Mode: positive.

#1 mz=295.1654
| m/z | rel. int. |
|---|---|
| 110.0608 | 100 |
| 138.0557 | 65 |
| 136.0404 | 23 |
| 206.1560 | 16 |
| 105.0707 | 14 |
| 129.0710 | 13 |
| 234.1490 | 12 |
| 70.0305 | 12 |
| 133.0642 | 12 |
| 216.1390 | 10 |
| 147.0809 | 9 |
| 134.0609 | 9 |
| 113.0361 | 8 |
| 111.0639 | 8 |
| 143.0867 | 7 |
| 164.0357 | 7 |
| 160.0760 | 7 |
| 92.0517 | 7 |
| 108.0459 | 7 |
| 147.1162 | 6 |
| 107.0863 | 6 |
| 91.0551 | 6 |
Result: Ranked ion formulas (unconfirmed): C15H23N2O4+, score 0.17. By mass alone: 143.0867 C11H11+, 138.0557 C7H8NO2+, 129.0710 C10H9+, 110.0608 C6H8NO+, 107.0863 C8H11+, 105.0707 C8H9+, 91.0551 C7H7+. Elutes at 3.7 min.

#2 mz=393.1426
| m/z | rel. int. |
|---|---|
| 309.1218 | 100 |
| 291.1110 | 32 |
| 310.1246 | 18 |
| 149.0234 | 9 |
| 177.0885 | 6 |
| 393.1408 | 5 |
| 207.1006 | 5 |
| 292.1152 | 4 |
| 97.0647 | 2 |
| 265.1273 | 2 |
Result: Ranked ion formulas (unconfirmed): C20H20F3N2O3+, score 0.23. Elutes at 3.7 min.

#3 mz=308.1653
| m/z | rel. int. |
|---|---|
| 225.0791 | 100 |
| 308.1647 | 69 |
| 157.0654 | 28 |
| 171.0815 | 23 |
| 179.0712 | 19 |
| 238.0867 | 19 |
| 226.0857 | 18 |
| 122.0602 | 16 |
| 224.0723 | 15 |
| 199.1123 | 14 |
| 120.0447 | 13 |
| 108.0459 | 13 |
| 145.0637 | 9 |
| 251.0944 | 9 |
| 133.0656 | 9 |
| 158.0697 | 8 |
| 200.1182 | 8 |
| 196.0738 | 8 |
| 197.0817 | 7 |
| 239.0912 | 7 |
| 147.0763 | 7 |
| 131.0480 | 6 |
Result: Tentative composition C20H22NO2+. Elutes at 3.7 min.
Fragment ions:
- 308.1647 C20H22NO2+ (precursor)
- 238.0867 C15H12NO2+
- 225.0791 C14H11NO2+•
- 224.0723 C14H10NO2+
- 199.1123 C14H15O+
- 171.0815 C12H11O+
- 157.0654 C11H9O+
- 133.0656 C9H9O+
- 122.0602 C7H8NO+
- 120.0447 C7H6NO+
- 108.0459 C6H6NO+

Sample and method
Source: Acrodontium salmoneum
MS platform: impact HD
Preparation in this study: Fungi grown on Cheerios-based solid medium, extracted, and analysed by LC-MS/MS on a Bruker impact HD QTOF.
Study design: Diverse fungal isolates were grown on a Cheerios-based medium and their extracts profiled by LC-MS/MS for GNPS molecular networking. Runs include fungal samples, medium controls, blanks and pooled QC.
Medium: Cheerios-based medium
Material: fungal culture extract
Dataset: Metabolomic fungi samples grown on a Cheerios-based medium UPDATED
